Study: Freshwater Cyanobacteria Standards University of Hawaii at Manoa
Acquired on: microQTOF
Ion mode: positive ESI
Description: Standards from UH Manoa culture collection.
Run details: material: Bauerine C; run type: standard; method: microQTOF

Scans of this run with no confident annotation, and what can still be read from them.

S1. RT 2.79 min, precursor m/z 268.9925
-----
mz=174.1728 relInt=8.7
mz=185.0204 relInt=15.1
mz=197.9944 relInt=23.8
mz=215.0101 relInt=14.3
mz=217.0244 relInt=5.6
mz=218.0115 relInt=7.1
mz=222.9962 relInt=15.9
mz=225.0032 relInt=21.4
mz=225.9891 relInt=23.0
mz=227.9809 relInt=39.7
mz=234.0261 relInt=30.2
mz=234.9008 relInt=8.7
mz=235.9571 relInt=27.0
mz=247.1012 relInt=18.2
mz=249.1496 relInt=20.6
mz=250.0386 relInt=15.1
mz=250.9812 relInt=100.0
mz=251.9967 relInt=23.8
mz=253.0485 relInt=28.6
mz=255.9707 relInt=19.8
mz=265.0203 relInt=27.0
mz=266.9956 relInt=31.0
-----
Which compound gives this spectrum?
Mass differences fit H2O to 250.9812, CO2 to 225.0032.

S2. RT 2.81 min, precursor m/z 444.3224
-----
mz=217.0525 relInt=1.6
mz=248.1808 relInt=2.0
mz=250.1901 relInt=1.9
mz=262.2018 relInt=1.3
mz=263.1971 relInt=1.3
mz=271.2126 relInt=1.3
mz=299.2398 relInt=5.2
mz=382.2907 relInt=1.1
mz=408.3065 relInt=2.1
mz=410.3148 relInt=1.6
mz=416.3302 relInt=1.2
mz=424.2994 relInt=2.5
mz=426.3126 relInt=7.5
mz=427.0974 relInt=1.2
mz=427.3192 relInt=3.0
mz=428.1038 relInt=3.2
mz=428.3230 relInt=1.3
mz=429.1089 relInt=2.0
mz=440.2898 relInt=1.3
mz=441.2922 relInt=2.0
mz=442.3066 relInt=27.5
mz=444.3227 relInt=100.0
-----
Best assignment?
Ranked ion formulas (unconfirmed): C26H42N3O3+, score 0.47. Mass differences fit H2O to 426.3126.

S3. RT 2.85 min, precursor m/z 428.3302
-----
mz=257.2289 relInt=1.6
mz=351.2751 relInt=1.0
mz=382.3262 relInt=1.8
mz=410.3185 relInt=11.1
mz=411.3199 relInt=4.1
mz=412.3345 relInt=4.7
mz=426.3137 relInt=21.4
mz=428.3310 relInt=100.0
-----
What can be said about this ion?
Ranked ion formulas (unconfirmed): C24H47NO3P+, score 0.20. Mass differences fit H2O to 410.3185.

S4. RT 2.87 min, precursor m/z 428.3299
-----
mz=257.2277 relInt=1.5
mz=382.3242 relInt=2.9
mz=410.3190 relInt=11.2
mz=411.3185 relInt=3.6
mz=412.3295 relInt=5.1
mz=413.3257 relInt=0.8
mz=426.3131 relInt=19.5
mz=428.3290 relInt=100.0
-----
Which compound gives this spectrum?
Ranked ion formulas (unconfirmed): C26H42N3O2+, score 0.74. The first would be C26H41N3O2 as [M+H]+. Assuming C26H42N3O2+: main product ions: 410.3190 C26H40N3O+, 382.3242 C25H40N3+, 257.2277 C19H29+. Mass differences fit H2O to 410.3190, CH2O2 to 382.3242.

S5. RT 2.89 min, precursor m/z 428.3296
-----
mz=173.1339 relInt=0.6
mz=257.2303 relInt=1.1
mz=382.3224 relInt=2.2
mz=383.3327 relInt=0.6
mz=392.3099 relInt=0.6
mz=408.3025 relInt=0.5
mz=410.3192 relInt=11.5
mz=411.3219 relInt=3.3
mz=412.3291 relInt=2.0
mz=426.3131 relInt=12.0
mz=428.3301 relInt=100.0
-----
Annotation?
Ranked ion formulas (unconfirmed): C26H42N3O2+, score 0.71. The first would be C26H41N3O2 as [M+H]+. Assuming C26H42N3O2+: peaks explained: 410.3192 C26H40N3O+, 382.3224 C25H40N3+. Mass differences fit H2O to 410.3192, CH2O2 to 382.3224.

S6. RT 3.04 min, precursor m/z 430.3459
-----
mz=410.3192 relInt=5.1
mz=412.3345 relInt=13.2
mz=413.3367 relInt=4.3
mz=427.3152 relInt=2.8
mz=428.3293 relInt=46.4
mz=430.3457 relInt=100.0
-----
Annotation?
Ranked ion formulas (unconfirmed): C24H49NO3P+, score 0.32; C26H44N3O2+, score 0.21. Mass differences fit H2O to 412.3345.

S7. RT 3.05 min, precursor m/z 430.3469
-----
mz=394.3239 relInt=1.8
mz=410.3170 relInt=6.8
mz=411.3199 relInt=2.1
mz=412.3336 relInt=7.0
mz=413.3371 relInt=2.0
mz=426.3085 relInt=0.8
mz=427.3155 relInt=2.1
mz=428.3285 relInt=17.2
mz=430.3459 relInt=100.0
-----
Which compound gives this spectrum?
Ranked ion formulas (unconfirmed): C26H44N3O2+, score 0.51. The first would be C26H43N3O2 as [M+H]+. Assuming C26H44N3O2+: assigned ions: 412.3336 C26H42N3O+, 394.3239 C26H40N3+. Mass differences fit H2O to 412.3336, 2 H2O to 394.3239.

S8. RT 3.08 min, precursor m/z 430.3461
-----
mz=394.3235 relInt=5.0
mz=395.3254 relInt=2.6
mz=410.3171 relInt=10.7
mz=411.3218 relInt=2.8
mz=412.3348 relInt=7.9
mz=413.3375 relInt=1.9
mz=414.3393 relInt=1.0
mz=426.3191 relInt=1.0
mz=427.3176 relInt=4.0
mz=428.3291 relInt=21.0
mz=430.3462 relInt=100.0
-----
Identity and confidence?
Ranked ion formulas (unconfirmed): C26H44N3O2+, score 0.64. The first would be C26H43N3O2 as [M+H]+. Assuming C26H44N3O2+: fragment formulas: 412.3348 C26H42N3O+, 394.3235 C26H40N3+. Mass differences fit H2O to 412.3348, 2 H2O to 394.3235.

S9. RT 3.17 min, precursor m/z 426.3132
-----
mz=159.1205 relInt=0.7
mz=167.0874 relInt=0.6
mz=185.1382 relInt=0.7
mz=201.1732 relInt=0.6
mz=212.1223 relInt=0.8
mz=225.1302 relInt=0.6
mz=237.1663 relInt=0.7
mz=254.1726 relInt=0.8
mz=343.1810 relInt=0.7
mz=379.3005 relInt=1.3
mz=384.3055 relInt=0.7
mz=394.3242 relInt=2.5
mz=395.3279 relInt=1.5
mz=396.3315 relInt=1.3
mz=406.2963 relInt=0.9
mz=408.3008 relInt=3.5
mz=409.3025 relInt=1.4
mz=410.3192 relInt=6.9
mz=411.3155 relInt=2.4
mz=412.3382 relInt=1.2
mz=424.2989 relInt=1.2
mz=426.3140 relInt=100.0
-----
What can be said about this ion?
Best ion formula, uncertain: C26H40N3O2+.

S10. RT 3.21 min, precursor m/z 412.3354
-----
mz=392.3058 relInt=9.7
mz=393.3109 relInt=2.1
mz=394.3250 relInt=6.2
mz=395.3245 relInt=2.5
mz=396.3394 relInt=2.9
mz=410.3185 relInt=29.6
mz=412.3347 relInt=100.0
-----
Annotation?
Ranked ion formulas (unconfirmed): C24H47NO2P+, score 0.20. Mass differences fit H2O to 394.3250.

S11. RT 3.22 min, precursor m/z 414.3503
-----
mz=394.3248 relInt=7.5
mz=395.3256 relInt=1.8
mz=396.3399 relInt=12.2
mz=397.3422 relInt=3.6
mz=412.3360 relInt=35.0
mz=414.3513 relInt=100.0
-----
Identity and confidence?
Ranked ion formulas (unconfirmed): C24H49NO2P+, score 0.15. Mass differences fit H2O to 396.3399.

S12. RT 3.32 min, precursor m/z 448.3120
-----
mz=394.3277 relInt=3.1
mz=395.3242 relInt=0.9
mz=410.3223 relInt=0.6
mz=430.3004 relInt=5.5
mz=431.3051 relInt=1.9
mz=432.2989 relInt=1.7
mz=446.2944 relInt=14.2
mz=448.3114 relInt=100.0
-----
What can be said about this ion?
Ranked ion formulas (unconfirmed): C23H46NO5S+, score 0.18. Mass differences fit H2O to 430.3004.

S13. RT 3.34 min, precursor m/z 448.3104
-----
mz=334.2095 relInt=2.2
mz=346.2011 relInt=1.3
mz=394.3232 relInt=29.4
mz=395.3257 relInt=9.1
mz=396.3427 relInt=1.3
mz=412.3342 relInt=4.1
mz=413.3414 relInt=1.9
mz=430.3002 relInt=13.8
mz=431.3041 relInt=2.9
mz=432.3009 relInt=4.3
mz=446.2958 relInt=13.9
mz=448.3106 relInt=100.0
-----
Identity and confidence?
Mass differences fit H2O to 430.3002, HCl to 412.3342.

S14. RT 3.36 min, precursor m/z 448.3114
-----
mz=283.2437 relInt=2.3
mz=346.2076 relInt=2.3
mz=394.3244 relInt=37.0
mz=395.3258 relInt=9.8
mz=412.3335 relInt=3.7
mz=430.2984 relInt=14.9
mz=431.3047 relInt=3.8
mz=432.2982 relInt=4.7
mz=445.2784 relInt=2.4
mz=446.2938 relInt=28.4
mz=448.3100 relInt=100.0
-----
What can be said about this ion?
Mass differences fit H2O to 430.2984, HCl to 412.3335.

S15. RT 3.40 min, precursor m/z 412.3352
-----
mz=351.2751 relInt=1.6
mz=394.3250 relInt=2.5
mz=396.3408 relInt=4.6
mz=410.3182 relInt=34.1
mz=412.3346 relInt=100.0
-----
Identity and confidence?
Ranked ion formulas (unconfirmed): C24H47NO2P+, score 0.23.

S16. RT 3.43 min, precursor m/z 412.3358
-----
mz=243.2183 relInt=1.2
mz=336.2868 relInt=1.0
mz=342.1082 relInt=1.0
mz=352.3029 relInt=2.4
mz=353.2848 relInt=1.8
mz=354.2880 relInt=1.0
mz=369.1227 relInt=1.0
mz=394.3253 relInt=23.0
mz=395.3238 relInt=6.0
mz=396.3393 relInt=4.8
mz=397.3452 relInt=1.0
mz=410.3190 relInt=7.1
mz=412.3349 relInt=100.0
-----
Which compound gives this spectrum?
Best ion formula, uncertain: C26H42N3O+. This scan alone may not settle the call.

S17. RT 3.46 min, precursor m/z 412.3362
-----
mz=394.3225 relInt=99.4 assignment=C26H40N3+
mz=395.3248 relInt=27.6
mz=396.3381 relInt=6.8
mz=412.3352 relInt=100.0 assignment=C26H42N3O+ (precursor)
-----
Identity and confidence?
Best ion formula, uncertain: C26H42N3O+. This scan alone may not settle the call.

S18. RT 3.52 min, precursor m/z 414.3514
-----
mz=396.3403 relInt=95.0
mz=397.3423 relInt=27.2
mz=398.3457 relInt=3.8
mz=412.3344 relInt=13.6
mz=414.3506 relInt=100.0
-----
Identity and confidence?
Ranked ion formulas (unconfirmed): C26H44N3O+, score 0.56. The first would be C26H43N3O as [M+H]+. Mass differences fit H2O to 396.3403.

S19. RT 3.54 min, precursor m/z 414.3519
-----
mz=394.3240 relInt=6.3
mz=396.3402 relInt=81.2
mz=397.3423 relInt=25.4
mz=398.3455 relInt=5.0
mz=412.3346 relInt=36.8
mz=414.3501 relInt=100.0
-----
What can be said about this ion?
Ranked ion formulas (unconfirmed): C26H44N3O+, score 0.50. The first would be C26H43N3O as [M+H]+. Mass differences fit H2O to 396.3402.

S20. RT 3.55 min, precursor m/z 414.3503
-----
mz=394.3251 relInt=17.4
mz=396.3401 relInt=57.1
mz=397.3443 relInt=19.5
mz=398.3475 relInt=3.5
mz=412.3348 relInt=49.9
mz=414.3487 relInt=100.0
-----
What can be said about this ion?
Ranked ion formulas (unconfirmed): C26H44N3O+, score 0.56; C24H49NO2P+, score 0.17. The first would be C26H43N3O as [M+H]+. Mass differences fit H2O to 396.3401.

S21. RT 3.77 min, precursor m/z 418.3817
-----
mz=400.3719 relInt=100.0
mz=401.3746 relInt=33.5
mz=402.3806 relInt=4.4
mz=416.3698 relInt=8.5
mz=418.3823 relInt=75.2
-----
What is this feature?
Ranked ion formulas (unconfirmed): C26H48N3O+, score 0.81. The first would be C26H47N3O as [M+H]+. Mass differences fit H2O to 400.3719.

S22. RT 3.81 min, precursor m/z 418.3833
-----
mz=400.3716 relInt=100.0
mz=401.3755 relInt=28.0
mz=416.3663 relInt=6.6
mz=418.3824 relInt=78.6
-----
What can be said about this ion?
Ranked ion formulas (unconfirmed): C26H48N3O+, score 0.50. Mass differences fit H2O to 400.3716.
